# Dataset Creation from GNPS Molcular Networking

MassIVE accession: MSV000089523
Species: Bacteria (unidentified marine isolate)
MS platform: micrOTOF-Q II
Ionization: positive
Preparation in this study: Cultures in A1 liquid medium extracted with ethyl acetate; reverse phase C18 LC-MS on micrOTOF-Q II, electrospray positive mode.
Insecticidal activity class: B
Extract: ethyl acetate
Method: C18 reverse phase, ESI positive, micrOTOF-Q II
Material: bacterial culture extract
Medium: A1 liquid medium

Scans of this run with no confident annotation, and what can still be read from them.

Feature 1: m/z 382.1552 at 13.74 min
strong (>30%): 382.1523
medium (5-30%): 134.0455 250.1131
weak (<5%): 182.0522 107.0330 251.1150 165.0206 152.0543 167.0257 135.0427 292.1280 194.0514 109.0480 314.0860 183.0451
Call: [M+H]+ of C16H23N5O4S, probably CSc1nc(NCC=C(C)C)c2ncn(C3OC(CO)C(O)C3O)c2n1.
Ranked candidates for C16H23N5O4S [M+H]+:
  CSc1nc(NCC=C(C)C)c2ncn(C3OC(CO)C(O)C3O)c2n1 (73%)
  other (27%)
Peak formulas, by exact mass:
  109.0480 = C3H9O4+
  135.0427 = C8H7O2+
  152.0543 = C5H6N5O+
  167.0257 = C7H7N2OS+
  250.1131 = C11H16N5S+ (piece *n1cnc2c(NCC=C(C)C)nc(SC)nc21)
  382.1523 = precursor

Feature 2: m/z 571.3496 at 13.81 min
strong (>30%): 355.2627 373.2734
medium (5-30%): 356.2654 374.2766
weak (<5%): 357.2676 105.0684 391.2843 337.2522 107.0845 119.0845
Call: Ion formula C30H51O10+; adduct and structure open. Much of the strong signal is not assigned to this ion.

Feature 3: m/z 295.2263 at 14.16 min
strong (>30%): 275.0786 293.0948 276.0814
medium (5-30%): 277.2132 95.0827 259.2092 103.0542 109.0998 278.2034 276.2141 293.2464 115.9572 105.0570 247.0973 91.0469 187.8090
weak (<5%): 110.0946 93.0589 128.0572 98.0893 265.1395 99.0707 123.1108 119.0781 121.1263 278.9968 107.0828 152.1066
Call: Tentative composition C18H31O3+. Possibly formed in the source. Much of the strong signal is not assigned to this ion.

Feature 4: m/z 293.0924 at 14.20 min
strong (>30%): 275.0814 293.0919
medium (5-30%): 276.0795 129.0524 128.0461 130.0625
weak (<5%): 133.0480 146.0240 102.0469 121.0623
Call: Likely formula C17H12N2O3 ([M+H]+, ion C17H13N2O3+).
Peak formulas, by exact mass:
  275.0814 = C17H11N2O2+ (loss of H2O)
  293.0919 = precursor

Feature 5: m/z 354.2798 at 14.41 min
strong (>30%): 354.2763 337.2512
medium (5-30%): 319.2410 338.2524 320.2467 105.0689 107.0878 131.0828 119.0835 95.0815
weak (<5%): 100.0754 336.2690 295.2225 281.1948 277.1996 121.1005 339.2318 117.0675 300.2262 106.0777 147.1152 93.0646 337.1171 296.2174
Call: Tentative composition C24H36NO+.
Peak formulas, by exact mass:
  100.0754 = C5H10NO+
  105.0689 = C8H9+
  119.0835 = C9H11+
  121.1005 = C9H13+
  319.2410 = C24H31+ (loss of H2O + NH3)
  336.2690 = C24H34N+ (loss of H2O)
  337.2512 = C24H33O+ (loss of NH3)
  354.2763 = precursor

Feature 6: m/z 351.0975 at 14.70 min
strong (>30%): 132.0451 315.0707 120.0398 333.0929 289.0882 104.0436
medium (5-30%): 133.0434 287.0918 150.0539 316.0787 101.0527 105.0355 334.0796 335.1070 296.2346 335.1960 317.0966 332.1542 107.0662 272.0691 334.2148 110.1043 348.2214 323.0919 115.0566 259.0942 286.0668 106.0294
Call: Ion formula C19H15N2O5+; adduct and structure open. This ion alone may not settle the call.

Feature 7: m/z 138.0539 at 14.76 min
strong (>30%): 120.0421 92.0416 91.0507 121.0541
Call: Ion formula C7H8NO2+; adduct and structure open. Much of the strong signal is not assigned to this ion.

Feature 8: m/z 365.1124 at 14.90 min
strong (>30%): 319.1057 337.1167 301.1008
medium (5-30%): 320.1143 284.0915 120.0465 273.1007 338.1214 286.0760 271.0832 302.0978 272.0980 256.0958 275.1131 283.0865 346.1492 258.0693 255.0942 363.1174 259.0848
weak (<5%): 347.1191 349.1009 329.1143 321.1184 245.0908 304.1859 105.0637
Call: Tentative composition C20H17N2O5+.
Ranked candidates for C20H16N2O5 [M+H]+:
  COc1cc(-c2nc(C(=O)O)cc3c2[nH]c2ccccc23)cc(OC)c1O (20%)
  other (80%)
Peak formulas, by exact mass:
  256.0958 = C15H14NO3+
  259.0848 = C17H11N2O+
  271.0832 = C18H11N2O+ (loss of C2H6O4)
  273.1007 = C18H13N2O+ (loss of C2H4O4)
  283.0865 = C19H11N2O+ (loss of CH6O4)
  284.0915 = C16H14NO4+ (loss of C4H3NO)
  319.1057 = C19H15N2O3+ (loss of CH2O2)
  337.1167 = C19H17N2O4+ (loss of CO)

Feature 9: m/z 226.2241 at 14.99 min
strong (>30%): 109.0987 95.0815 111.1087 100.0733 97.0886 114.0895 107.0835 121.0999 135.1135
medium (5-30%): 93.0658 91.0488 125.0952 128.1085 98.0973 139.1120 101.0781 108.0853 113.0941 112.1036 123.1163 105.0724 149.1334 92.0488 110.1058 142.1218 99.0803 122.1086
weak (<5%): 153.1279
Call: Unassigned.

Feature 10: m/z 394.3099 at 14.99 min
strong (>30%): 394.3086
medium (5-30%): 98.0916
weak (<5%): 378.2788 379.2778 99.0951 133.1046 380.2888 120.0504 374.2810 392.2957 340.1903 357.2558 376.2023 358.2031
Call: Likely formula C27H39NO ([M+H]+, ion C27H40NO+).

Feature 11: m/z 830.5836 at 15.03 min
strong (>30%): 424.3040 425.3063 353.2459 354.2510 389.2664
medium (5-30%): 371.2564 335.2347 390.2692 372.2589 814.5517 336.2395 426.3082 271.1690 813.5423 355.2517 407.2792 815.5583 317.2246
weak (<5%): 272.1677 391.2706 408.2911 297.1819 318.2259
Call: [2M+NH4]+ of C24H38O5; a weak lead is 3-alpha-7-beta-12-keto, CC(CCC(=O)O)C1CCC2C3C(O)CC4CC(O)CCC4(C)C3CC(=O)C12C or something close to it. This ion alone may not settle the call.
Peak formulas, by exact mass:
  271.1690 = C18H23O2+
  317.2246 = C24H29+
  335.2347 = C24H31O+
  336.2395 = C16H34NO6+
  353.2459 = C24H33O2+
  354.2510 = C16H36NO7+
  371.2564 = C24H35O3+
  389.2664 = C24H37O4+
  407.2792 = C24H39O5+
  424.3040 = C24H42NO5+
  813.5423 = C48H77O10+ (loss of NH3)

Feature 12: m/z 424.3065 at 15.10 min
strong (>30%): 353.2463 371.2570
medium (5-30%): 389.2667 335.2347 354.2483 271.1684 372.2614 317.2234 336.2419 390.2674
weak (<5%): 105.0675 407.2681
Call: Tentatively 7-Ketodeoxycholic acid, CC(CCC(=O)O)C1CCC2C3C(=O)CC4CC(O)CCC4(C)C3CC(O)C12C (C24H38O5, [M+NH4]+).
Ranked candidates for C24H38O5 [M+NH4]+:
  7-Ketodeoxycholic acid, CC(CCC(=O)O)C1CCC2C3C(=O)CC4CC(O)CCC4(C)C3CC(O)C12C (63%)
  other (37%)
Peak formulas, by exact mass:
  105.0675 = C8H9+
  335.2347 = C24H31O+ (loss of H11NO4)
  353.2463 = C24H33O2+ (loss of H9NO3)
  371.2570 = C24H35O3+ (loss of 2 H2O + NH3)
  389.2667 = C24H37O4+ (loss of H2O + NH3)

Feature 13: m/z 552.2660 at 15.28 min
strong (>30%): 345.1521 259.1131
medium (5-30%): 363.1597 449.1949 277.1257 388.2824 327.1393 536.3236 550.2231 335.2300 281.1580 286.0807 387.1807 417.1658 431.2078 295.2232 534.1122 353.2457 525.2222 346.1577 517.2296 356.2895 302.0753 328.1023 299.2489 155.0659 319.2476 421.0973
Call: Ranked ion formulas (unconfirmed): C24H42NO13+ 0.19.

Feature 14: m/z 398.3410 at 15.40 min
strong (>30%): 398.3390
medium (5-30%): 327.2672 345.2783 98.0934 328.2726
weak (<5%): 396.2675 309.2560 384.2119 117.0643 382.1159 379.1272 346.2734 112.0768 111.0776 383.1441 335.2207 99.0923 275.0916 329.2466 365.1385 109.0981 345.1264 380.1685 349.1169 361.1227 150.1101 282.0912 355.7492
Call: Fragments with one fitting formula: 112.0768 C6H10NO+, 99.0923 C5H11N2+.

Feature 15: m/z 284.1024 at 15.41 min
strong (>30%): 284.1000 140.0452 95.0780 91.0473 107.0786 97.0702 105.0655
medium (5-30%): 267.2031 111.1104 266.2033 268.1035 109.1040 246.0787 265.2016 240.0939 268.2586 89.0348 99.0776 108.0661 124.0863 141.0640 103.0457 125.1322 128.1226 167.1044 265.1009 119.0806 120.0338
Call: Fragments with one fitting formula: 125.1322 C9H17+.

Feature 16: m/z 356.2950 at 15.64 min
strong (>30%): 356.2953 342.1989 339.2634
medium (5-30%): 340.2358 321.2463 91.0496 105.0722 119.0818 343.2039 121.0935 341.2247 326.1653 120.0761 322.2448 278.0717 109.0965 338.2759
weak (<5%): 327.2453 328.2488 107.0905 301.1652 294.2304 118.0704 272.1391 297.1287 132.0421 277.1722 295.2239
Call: Ion formula C24H38NO+; adduct and structure open. This ion alone may not settle the call. Much of the strong signal is not assigned to this ion.

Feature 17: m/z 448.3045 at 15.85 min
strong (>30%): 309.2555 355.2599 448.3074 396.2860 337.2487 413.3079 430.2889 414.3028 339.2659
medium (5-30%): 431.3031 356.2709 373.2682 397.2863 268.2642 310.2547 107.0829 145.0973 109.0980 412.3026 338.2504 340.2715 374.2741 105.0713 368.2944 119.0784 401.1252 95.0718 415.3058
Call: Likely formula C26H41NO5 ([M+H]+, ion C26H42NO5+). Class: Steroids and steroid derivatives. This scan alone may not settle the call.
Ranked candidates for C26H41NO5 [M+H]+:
  CC(CCC(=O)NCC(=O)O)C1CCC2C3CCC4CC(O)CCC4(C)C3CC(=O)C12C (in silico) (14%)
  7-oxo-glycolithocholate, CC(CCC(=O)NCC(=O)O)C1CCC2C3C(=O)CC4CC(O)CCC4(C)C3CCC12C (3%)
  other (83%)
Peak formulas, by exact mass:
  268.2642 = C17H34NO+
  309.2555 = C23H33+
  310.2547 = C22H32N+
  337.2487 = C24H33O+
  339.2659 = C24H35O+
  355.2599 = C24H35O2+ (loss of C2H7NO3)
  368.2944 = C25H38NO+ (loss of CH4O4)
  373.2682 = C24H37O3+ (loss of C2H5NO2)
  430.2889 = C26H40NO4+ (loss of H2O)
  448.3074 = precursor

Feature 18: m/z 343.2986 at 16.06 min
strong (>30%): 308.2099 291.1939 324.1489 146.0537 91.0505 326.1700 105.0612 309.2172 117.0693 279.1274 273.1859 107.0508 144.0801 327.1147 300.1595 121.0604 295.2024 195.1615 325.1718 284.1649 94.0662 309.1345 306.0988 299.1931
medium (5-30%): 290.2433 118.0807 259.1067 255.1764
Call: Fragments with one fitting formula: 94.0662 C6H8N+.

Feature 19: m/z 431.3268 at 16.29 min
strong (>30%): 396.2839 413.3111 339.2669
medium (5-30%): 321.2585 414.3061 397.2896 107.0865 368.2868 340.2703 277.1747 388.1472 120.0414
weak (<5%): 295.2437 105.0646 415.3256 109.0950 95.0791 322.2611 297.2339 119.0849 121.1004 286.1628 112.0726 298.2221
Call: Tentative composition C26H43N2O3+.
Peak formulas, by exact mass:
  105.0646 = C3H9N2O2+
  107.0865 = C8H11+
  295.2437 = C22H31+
  321.2585 = C24H33+
  339.2669 = C24H35O+ (loss of C2H8N2O2)
  396.2839 = C26H38NO2+ (loss of H2O + NH3)
  413.3111 = C26H41N2O2+ (loss of H2O)
